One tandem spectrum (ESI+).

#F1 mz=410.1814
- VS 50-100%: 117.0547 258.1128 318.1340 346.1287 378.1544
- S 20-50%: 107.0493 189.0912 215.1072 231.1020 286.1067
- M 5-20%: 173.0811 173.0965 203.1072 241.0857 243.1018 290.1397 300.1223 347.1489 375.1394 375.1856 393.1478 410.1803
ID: Best ion formula, uncertain: C20H28NO8+. This scan alone may not settle the call. Retention time: 6.3 min.
Peaks:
  410.1803: C20H28NO8+ precursor
  378.1544: C19H24NO7+ (loss of CH4O)
  347.1489: C19H23O6+ (loss of CH5NO2)
  346.1287: C18H20NO6+ (loss of C2H8O2)
  318.1340: C17H20NO5+ (loss of C3H8O3)
  290.1397: C16H20NO4+ (loss of C4H8O4)
  258.1128: C15H16NO3+ (loss of C5H12O5)
  243.1018: C15H15O3+ (loss of C5H13NO5)
  231.1020: C14H15O3+ (loss of C6H13NO5)
  215.1072: C14H15O2+ (loss of C6H13NO6)
  203.1072: C13H15O2+
  189.0912: C12H13O2+
  173.0965: C12H13O+
  173.0811: C8H13O4+
  117.0547: C5H9O3+
  107.0493: C7H7O+

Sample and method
Source given for the study: environmental samples
Mass spectrometer: Q Exactive
Study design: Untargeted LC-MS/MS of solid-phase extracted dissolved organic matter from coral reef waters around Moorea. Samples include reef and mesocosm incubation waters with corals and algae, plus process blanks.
This injection: extract: solid-phase extraction (PPL); material: reef seawater dissolved organic matter (PPL extract); setting: coral reef, Moorea
Title: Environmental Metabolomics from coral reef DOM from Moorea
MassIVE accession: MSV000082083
